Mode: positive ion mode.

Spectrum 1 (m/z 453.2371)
285.0822  2.7%
391.2024  2.9%
435.2266  61.6% C19H32N4NaO6+
436.2324  8.9%
437.2337  2.7%
451.2220  32.4%
453.2369  100.0% C19H34N4NaO7+ (precursor)
Interpretation: C19H34N4NaO7+; most likely C19H34N4O7 as [M+Na]+. No structure assigned. Another ion of the same compound would help confirm this. Confidence 0.80. tR 2.9 min.

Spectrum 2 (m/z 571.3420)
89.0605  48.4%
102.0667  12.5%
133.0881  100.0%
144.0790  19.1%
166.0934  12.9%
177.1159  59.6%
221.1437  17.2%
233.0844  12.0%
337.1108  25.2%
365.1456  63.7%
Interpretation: By mass alone: 89.0605 C4H9O2+. Formula: undetermined. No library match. tR 4.0 min.

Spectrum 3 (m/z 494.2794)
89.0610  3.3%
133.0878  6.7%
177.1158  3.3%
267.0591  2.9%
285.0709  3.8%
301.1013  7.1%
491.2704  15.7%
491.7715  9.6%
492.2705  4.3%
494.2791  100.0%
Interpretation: Ion formula probably C24H41NNaO8+. Another ion of the same compound would help confirm this. tR 3.9 min.

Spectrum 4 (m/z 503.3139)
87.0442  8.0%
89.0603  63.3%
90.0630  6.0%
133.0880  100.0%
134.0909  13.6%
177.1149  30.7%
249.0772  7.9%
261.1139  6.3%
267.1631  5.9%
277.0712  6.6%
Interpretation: By mass alone: 89.0603 C4H9O2+, 87.0442 C4H7O2+. Formula: undetermined. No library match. tR 3.2 min.

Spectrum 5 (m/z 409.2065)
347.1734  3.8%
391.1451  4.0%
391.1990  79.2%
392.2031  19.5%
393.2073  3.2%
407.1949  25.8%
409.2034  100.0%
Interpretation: Mass differences fit H2O to 391.1990. Candidate ion formulas, none certain: C23H29N4OS+ (92% of fragment height); C17H30N4NaO6+ (86% of fragment height). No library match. tR 2.7 min.

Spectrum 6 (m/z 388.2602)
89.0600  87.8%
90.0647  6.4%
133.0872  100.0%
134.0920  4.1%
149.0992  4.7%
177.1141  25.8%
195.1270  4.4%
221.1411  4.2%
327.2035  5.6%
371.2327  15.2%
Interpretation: Mass differences fit NH3 to 371.2327. By mass alone: 89.0600 C4H9O2+. Formula: undetermined. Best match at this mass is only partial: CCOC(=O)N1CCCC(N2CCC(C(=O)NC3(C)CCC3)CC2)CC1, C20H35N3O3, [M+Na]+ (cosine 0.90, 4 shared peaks). tR 2.8 min.

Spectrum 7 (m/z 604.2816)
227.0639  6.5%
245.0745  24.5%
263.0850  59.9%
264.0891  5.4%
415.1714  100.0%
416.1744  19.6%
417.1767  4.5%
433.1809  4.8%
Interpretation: C30H39N5NaO7+; most likely C30H39N5O7 as [M+Na]+. No structure assigned. Another ion of the same compound would help confirm this. Confidence 0.73. tR 3.5 min.

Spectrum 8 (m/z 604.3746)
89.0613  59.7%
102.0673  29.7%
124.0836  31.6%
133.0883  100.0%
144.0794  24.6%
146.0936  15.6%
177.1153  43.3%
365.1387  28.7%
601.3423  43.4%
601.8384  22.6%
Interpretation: By mass alone: 89.0613 C4H9O2+. Formula: undetermined. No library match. tR 4.1 min.

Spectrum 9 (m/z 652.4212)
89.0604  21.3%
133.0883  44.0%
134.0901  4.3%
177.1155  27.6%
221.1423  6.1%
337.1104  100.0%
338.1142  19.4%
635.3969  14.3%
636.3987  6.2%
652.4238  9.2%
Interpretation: Ion formula probably C32H62NO12+. This spectrum alone may not be enough to confirm it. tR 3.5 min.

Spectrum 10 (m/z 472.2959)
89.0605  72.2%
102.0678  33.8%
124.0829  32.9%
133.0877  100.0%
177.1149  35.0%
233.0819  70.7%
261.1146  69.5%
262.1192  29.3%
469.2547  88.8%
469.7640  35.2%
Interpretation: Ion formula probably C24H42NO8+. A better scan would help confirm this. tR 3.9 min.

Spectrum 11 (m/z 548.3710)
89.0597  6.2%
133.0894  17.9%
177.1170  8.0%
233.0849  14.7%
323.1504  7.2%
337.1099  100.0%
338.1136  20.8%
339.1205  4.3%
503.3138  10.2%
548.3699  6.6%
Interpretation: Ion formula probably C24H54NO12+. A better scan would help confirm this. Much of the strong signal is not assigned to this ion. tR 3.2 min.

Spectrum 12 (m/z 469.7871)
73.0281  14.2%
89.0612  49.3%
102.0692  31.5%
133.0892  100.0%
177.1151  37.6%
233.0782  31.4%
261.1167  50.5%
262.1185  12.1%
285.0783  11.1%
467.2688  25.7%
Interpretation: By mass alone: 89.0612 C4H9O2+, 73.0281 C3H5O2+. Formula: undetermined. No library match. tR 3.9 min.

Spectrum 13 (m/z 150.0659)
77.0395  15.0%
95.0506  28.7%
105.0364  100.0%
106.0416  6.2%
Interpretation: C7H8N3O+; most likely C7H7N3O as [M+H]+. No structure assigned. Much of the strong signal is not assigned to this ion. tR 3.7 min.

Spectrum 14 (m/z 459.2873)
89.0609  69.7% C4H9O2+ from *CCOCCO
105.0338  4.1% C7H5O+
107.0722  6.3% C4H11O3+ from *OCCOCCO
131.0719  5.1% C6H11O3+
133.0868  100.0% C6H13O3+ from *CCOCCOCCO
134.0906  4.8%
177.1140  27.3% C8H17O4+ from *CCOCCOCCOCCO
233.0795  8.0% C13H13O4+
249.0737  20.1%
283.1774  4.6% C12H27O7+ from *OCCOCCOCCOCCOCCOCCO
Interpretation: [M+H]+ of C20H42O11, probably decaethylene glycol, OCCOCCOCCOCCOCCOCCOCCOCCOCCOCCO. Confidence 0.85. tR 3.1 min.
Possible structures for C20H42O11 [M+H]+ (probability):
  decaethylene glycol, OCCOCCOCCOCCOCCOCCOCCOCCOCCOCCO: 0.85
  other: 0.15

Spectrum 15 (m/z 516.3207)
89.0599  49.1% C4H9O2+
102.0692  27.1%
124.0828  21.0%
133.0891  100.0%
177.1158  30.2%
233.0803  13.2% C13H13O4+
305.1434  44.4%
306.1419  12.7%
513.2872  39.7%
513.7864  41.3%
Interpretation: Ion formula probably C26H46NO9+. A better scan would help confirm this. Confidence 0.69. tR 3.9 min.

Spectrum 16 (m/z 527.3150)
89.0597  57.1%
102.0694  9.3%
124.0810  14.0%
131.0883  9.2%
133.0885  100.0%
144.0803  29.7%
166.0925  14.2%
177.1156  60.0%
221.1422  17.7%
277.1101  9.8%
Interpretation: By mass alone: 89.0597 C4H9O2+. Formula: undetermined. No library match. tR 3.9 min.

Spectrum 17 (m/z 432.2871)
87.0454  7.3% C4H7O2+
89.0600  75.4%
133.0874  100.0%
134.0895  10.9%
175.0966  4.4% C8H15O4+
177.1144  38.1%
178.1176  4.4%
249.0701  5.4%
327.2050  4.8% C20H27N2O2+
415.2560  11.9% C24H35N2O4+
Interpretation: Ion formula probably C24H38N3O4+. A better scan would help confirm this. Confidence 0.74. tR 3.0 min.

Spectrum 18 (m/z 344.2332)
89.0597  100.0% C4H9O2+
105.0347  62.1% C7H5O+
106.0357  6.7%
133.0871  79.7% C6H13O3+
163.0784  67.9%
164.0830  8.5%
177.1147  20.4%
185.0833  12.3%
221.1436  7.8%
327.2047  13.4% C14H31O8+
Interpretation: Ion formula probably C14H34NO8+. Confidence 0.69. tR 2.6 min.

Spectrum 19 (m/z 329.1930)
105.0351  28.6% C7H5O+
107.0502  4.1% C7H7O+
123.0820  5.5% C8H11O+
133.0861  4.8% C6H13O3+
149.0617  100.0% C9H9O2+
167.0717  4.1% C9H11O3+
209.1216  5.5%
245.0512  5.4%
245.0719  10.8%
327.1985  4.5%
Interpretation: Ion formula probably C17H29O6+. Another ion of the same compound would help confirm this. Confidence 0.67. tR 3.5 min.

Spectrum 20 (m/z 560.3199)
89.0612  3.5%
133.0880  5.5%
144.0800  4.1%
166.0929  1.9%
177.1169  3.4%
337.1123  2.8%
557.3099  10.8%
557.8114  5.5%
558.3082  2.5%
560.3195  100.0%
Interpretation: Ion formula probably C26H46N3O10+. Another ion of the same compound would help confirm this. tR 4.0 min.

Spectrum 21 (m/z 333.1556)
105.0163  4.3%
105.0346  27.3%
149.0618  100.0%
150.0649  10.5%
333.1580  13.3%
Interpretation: Ion formula probably C18H22NO5+. What was isolated is the M+1 isotope of that ion. Confidence 0.55. tR 2.8 min.

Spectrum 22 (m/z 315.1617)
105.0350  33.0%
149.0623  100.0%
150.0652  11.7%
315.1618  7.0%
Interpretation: Composition C19H23O4+; not identified further. A better scan would help confirm this. Much of the strong signal is not assigned to this ion. tR 3.4 min.

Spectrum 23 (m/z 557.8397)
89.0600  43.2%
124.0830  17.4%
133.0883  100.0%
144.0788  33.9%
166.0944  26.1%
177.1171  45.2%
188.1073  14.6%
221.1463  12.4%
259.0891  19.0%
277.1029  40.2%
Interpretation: By mass alone: 89.0600 C4H9O2+. Formula: undetermined. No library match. tR 4.0 min.

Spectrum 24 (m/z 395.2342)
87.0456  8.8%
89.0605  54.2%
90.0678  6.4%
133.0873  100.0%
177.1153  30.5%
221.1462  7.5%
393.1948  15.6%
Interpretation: By mass alone: 89.0605 C4H9O2+, 87.0456 C4H7O2+. Formula: undetermined. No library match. tR 3.7 min.

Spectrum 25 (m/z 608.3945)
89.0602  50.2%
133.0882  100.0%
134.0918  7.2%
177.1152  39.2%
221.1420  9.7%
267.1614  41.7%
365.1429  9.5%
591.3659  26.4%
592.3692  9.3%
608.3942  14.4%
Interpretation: Mass differences fit NH3 to 591.3659. By mass alone: 89.0602 C4H9O2+. Formula: undetermined. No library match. tR 3.4 min.

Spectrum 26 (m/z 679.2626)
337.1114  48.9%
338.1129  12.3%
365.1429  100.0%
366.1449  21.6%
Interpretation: Candidate ion formulas, none certain: C33H43O15+ (100% of fragment height). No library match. tR 3.2 min.

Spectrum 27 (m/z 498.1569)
133.0514  6.5% C5H9O4+
153.0563  16.4% C8H9O3+
154.0687  6.7% C8H12NS+
167.0743  10.6% C6H15O3S+
185.0827  100.0% C9H13O4+
186.0849  10.8%
197.0849  6.2% C7H17O4S+
209.0827  12.7%
227.0928  6.4%
317.0914  7.7%
Interpretation: Ion formula probably C19H29N3NaO9S+. Another ion of the same compound would help confirm this. Confidence 0.65. tR 2.5 min.

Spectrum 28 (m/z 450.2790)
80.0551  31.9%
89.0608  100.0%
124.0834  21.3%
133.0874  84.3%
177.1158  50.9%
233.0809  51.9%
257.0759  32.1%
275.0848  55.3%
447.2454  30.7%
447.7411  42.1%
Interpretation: By mass alone: 89.0608 C4H9O2+. Formula: undetermined. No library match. tR 3.8 min.

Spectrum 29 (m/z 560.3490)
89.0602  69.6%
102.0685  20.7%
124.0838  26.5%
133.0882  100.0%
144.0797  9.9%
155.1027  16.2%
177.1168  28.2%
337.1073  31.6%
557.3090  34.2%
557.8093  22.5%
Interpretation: By mass alone: 89.0602 C4H9O2+. Formula: undetermined. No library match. tR 4.0 min.

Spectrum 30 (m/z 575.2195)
167.0726  2.9%
181.0518  3.1% C9H9O4+
249.1179  6.9%
261.1118  11.4%
337.1110  30.9% C20H17O5+
338.1111  4.9%
365.1428  23.9% C22H21O5+
366.1496  6.0%
495.1662  3.1%
575.2200  100.0% C31H36NaO9+ (precursor)
Interpretation: Ion formula probably C31H36NaO9+. A better scan would help confirm this. Confidence 0.71. tR 3.3 min.

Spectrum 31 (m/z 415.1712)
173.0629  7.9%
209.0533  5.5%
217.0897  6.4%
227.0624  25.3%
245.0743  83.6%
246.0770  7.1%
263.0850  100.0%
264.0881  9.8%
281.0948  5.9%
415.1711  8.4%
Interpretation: Candidate ion formulas, none certain: C22H27N2O4S+ (98% of fragment height). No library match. tR 3.5 min.

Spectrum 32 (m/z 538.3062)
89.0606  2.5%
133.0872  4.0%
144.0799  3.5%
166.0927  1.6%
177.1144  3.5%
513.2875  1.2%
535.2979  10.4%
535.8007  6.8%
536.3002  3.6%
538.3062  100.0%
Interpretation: Ion formula probably C26H45NNaO9+. Another ion of the same compound would help confirm this. tR 4.0 min.

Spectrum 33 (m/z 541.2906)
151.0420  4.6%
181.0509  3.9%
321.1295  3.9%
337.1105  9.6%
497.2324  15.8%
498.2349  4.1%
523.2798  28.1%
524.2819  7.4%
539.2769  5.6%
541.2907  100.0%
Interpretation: Mass differences fit H2O to 523.2798. Candidate ion formulas, none certain: C28H42N2NaO7+ (96% of fragment height). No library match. tR 3.1 min.

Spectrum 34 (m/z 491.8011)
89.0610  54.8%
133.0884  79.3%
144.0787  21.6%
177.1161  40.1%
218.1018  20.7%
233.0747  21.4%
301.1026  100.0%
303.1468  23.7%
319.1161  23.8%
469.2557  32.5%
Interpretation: By mass alone: 89.0610 C4H9O2+. Formula: undetermined. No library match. tR 3.9 min.

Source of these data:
Organism: Homo sapiens
MS platform: maXis
Preparation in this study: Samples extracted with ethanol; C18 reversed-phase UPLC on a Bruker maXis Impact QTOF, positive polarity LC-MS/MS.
Clinical group: healthy late preterm infant
Method: C18 RP-UPLC maXis Impact positive mode
Material: skin swab
MassIVE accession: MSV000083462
